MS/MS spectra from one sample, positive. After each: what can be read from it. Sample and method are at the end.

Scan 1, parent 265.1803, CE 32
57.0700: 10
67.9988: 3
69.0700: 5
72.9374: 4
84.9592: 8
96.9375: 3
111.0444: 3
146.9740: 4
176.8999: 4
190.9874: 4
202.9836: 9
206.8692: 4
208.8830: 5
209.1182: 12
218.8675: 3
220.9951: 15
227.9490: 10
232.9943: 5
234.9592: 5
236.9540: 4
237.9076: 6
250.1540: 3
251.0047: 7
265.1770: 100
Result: Mass differences fit C4H8 to 209.1182. Low-mass fragments fit 111.0444 C6H7O2+, 69.0700 C5H9+, 57.0700 C4H9+. The spectrum may be mixed. Observed at 820 s.

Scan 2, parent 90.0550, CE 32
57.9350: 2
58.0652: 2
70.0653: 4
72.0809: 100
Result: Best ion formula, uncertain: C3H8NO2+. Much of the strong signal is not assigned to this ion. The spectrum may be mixed. Observed at 826 s.

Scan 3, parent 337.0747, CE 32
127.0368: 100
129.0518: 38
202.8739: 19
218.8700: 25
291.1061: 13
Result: Formula candidates: C10H18NaO11+, score 0.17. The spectrum may be mixed. Observed at 826 s.

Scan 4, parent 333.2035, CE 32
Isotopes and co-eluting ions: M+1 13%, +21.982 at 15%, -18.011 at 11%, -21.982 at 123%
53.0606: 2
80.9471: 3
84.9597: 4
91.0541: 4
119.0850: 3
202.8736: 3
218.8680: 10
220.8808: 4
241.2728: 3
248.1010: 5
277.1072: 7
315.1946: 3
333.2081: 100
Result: Low-mass fragments fit 119.0850 C9H11+, 91.0541 C7H7+. Observed at 837 s.

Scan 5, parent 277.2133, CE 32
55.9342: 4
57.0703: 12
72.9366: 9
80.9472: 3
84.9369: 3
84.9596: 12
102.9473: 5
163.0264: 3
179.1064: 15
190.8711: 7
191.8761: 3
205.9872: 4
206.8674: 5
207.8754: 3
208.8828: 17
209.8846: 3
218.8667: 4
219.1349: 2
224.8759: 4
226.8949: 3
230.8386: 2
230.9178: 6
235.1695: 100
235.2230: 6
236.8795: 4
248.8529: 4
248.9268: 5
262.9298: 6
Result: Best ion formula, uncertain: C18H29O2+. Estimated probability 0.72. The spectrum may be mixed. Observed at 840 s.
Peak formulas, by exact mass: m/z 235.1695 C15H23O2+ (loss of C3H6); m/z 179.1064 C11H15O2+ (loss of C7H14); m/z 57.0703 C4H9+

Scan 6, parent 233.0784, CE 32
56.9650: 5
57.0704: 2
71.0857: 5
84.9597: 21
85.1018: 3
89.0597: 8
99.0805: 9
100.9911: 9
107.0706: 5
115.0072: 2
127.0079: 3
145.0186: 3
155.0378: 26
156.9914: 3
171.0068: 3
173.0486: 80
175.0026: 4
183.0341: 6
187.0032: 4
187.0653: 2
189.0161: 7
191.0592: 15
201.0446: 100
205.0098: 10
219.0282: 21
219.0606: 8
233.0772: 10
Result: Low-mass fragments fit 99.0805 C6H11O+, 89.0597 C4H9O2+. The spectrum may be mixed. Observed at 852 s.

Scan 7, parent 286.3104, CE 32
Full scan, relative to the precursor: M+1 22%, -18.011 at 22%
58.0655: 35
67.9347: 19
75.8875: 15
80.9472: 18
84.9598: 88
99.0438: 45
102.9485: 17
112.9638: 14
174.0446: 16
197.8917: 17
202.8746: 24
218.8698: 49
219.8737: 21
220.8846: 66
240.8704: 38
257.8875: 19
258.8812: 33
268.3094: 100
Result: Low-mass fragments fit 58.0655 C3H8N+. Observed at 858 s.

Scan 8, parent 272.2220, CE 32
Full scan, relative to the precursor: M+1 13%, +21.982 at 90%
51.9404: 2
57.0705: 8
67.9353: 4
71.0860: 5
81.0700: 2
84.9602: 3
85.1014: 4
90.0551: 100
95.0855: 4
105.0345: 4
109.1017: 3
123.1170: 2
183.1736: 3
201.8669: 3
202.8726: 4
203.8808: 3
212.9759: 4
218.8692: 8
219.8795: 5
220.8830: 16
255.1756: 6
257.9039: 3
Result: Likely 2-(dodecanoylamino)propanoic acid, CCCCCCCCCCCC(=O)NC(C)C(=O)O or a close isomer (C15H29NO3, [M+H]+). Class: Carboxylic acids and derivatives. This scan alone may not settle the call. Estimated probability 0.77. Observed at 872 s.
Peak formulas, by exact mass: m/z 105.0345 C7H5O+ (loss of C8H25NO2); m/z 90.0551 C3H8NO2+ (loss of C12H22O); m/z 85.1014 C6H13+ (loss of C9H17NO3); m/z 71.0860 C5H11+; m/z 57.0705 C4H9+
Structure candidates for C15H29NO3 [M+H]+, most likely first: 2-(dodecanoylamino)propanoic acid, CCCCCCCCCCCC(=O)NC(C)C(=O)O (37%); N-Dodecanoyl-N-methylglycine, CCCCCCCCCCCC(=O)N(C)CC(=O)O (15%); none of these (48%)

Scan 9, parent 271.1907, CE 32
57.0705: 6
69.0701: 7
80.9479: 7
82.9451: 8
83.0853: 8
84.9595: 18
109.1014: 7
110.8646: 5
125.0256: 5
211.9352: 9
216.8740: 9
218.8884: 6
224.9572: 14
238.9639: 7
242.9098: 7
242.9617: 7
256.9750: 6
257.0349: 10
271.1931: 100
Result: Low-mass fragments fit 109.1014 C8H13+, 83.0853 C6H11+, 69.0701 C5H9+. The spectrum may be mixed. Observed at 874 s.

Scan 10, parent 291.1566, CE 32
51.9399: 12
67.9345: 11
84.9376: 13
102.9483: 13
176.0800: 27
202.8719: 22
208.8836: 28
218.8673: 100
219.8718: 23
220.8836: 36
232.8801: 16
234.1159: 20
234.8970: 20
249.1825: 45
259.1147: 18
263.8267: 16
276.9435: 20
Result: Likely inorganic or metal-containing ion. Estimated probability 0.80. The spectrum may be mixed. Observed at 874 s.

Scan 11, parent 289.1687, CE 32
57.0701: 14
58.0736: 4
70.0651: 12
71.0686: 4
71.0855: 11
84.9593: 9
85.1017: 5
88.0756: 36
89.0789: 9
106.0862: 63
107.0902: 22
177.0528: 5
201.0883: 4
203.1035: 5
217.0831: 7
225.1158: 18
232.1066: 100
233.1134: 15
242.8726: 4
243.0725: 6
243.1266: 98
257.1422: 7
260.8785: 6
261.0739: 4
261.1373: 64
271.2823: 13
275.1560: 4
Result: Mass differences fit C2H4 to 261.1373, C2H6O to 243.1266. Low-mass fragments fit 106.0862 C4H12NO2+, 88.0756 C4H10NO+, 71.0855 C5H11+, 70.0651 C4H8N+, 57.0701 C4H9+. The spectrum may be mixed. Observed at 877 s.

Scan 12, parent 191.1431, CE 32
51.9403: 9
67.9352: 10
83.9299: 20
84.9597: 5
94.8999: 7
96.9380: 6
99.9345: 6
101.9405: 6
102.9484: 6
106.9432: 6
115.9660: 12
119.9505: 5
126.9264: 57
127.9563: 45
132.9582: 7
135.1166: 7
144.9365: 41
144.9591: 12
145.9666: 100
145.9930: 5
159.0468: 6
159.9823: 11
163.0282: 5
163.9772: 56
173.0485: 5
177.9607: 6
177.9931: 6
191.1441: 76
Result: Best ion formula, uncertain: C13H19O+. The call may need more than this one scan. Much of the strong signal is not assigned to this ion. The spectrum may be mixed. Observed at 879 s.

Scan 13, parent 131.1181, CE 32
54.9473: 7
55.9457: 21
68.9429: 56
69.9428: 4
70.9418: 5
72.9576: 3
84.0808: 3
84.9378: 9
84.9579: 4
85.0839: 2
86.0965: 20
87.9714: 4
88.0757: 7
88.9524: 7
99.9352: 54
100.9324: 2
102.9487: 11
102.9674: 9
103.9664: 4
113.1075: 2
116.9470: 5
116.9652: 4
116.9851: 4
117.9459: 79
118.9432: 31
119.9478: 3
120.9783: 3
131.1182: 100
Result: Likely inorganic or metal-containing ion. Estimated probability 0.80. The spectrum may be mixed. Observed at 885 s.

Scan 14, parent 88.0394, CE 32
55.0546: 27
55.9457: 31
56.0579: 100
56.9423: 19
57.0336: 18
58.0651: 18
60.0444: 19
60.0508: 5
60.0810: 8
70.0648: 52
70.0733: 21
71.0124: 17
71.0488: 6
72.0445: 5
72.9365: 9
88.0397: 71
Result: Likely formula C3H5NO2 ([M+H]+, ion C3H6NO2+). The spectrum may be mixed. Observed at 885 s.

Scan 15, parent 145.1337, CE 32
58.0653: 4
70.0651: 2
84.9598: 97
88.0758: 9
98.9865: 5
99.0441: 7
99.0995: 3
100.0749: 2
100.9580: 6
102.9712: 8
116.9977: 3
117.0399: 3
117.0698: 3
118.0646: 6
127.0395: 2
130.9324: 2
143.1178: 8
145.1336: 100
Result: Best ion formula, uncertain: C7H17N2O+. The spectrum may be mixed. Observed at 885 s.

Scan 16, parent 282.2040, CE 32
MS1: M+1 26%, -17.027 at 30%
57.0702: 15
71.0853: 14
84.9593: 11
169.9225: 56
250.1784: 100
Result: Mass differences fit CH4O to 250.1784. Low-mass fragments fit 71.0853 C5H11+, 57.0702 C4H9+. Observed at 890 s.

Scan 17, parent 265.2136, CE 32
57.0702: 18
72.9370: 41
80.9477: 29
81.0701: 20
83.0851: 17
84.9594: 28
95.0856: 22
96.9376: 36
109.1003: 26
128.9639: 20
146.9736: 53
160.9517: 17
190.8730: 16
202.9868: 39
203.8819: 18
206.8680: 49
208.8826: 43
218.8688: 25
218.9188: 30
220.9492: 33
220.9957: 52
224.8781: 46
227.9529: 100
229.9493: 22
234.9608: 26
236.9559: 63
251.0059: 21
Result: Low-mass fragments fit 83.0851 C6H11+, 57.0702 C4H9+. The spectrum may be mixed. Observed at 901 s.

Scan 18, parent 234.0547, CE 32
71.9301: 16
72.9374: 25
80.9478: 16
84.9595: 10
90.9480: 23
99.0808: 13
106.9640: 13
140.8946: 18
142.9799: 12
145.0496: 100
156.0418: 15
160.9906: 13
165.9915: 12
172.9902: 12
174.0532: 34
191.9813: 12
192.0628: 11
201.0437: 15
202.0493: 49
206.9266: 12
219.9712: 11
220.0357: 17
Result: Mass differences fit C5H8 to 165.9915. Low-mass fragments fit 145.0496 C6H9O4+, 99.0808 C6H11O+. Observed at 902 s.

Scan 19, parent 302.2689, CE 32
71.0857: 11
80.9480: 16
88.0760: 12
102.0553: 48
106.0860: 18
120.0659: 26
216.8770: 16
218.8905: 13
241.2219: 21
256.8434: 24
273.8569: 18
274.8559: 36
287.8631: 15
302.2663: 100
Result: Low-mass fragments fit 120.0659 C4H10NO3+, 106.0860 C4H12NO2+, 102.0553 C4H8NO2+, 88.0760 C4H10NO+, 71.0857 C5H11+. The spectrum may be mixed. Observed at 904 s.

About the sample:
Sample origin: Homo sapiens
Instrument: Thermo Q Exactive HF-X Orbitrap
Run details: material: seminal plasma; birth outcome: Live birth; clinical group: normal semen quality; chromatography: Reversed phase; Acquity UPLC HSS T3 C18 (100 x 2.1mm, 1.8um); seminal quality: NSQ
Title: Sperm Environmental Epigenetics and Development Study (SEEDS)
